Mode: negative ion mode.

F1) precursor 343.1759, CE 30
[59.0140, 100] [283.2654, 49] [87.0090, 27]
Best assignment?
Ion formula C17H27O7-; adduct and structure open. This scan alone may not settle the call. The spectrum may be mixed. Observed at 356 s.
Annotated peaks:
59.0140: C2H3O2-
87.0090: C3H3O3-

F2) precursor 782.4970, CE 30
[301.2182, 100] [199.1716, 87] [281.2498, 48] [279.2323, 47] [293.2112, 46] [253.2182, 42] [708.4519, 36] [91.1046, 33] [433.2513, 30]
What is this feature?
Tentative composition C42H73NO10P-. This scan alone may not settle the call. Observed at 356 s.
Annotated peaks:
253.2182: C16H29O2-
279.2323: C18H31O2-
293.2112: C18H29O3-
301.2182: C20H29O2-
433.2513: C25H38O4P-

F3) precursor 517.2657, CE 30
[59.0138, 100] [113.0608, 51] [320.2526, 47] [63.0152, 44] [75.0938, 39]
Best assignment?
Tentative composition C25H41O11-. This scan alone may not settle the call. The spectrum may be mixed. Observed at 356 s.
Annotated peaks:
59.0138: C2H3O2-
113.0608: C6H9O2-

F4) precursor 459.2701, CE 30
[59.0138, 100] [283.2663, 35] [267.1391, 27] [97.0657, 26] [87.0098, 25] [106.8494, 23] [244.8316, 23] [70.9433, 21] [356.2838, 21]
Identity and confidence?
No confident formula. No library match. The spectrum may be mixed. Observed at 356 s.

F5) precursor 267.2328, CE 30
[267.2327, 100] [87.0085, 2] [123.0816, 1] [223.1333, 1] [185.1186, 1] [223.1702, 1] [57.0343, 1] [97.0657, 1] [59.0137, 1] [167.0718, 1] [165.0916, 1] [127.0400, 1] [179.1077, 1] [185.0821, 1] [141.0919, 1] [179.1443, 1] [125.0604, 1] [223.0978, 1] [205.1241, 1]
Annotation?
Likely formula C17H32O2 ([M-H]-, ion C17H31O2-). Observed at 356 s.

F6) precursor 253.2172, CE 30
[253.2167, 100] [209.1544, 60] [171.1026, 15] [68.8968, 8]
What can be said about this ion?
Likely formula C16H30O2 ([M-H]-, ion C16H29O2-). The spectrum may be mixed. Observed at 357 s.
Annotated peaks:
209.1544: C13H21O2- loss of C3H8
253.2167: C16H29O2- precursor

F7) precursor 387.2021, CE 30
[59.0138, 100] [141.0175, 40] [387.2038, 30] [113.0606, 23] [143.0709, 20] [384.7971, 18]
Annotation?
Tentative composition C19H31O8-. Observed at 357 s.
Annotated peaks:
59.0138: C2H3O2-
113.0606: C6H9O2-
143.0709: C7H11O3-
387.2038: C19H31O8- precursor

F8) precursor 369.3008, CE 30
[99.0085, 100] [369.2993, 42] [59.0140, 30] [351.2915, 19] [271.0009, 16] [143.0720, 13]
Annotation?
Likely formula C22H42O4 ([M-H]-, ion C22H41O4-). The spectrum may be mixed. Observed at 357 s.
Annotated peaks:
59.0140: C2H3O2-
99.0085: C4H3O3-
143.0720: C7H11O3-
369.2993: C22H41O4- precursor
Structure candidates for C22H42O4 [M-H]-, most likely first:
4-octadecoxy-4-oxobutanoic acid, CCCCCCCCCCCCCCCCCCOC(=O)CCC(=O)O 30%
4-(16-methylheptadecoxy)-4-oxobutanoic acid, CC(C)CCCCCCCCCCCCCCCOC(=O)CCC(=O)O 9%
something else 61%

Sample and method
Species: Caenorhabditis elegans
Mass spectrometer: Thermo Orbitrap ID-X Tribrid
Genotype: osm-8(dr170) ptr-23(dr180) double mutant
Method: negative mode lipidomics, C18
Medium: NGM plates with OP50, 51 mM NaCl
Time: day 1 adult
Material: whole worms (day 1 adults)
This injection: sample source: C.Elegans tissue
Study: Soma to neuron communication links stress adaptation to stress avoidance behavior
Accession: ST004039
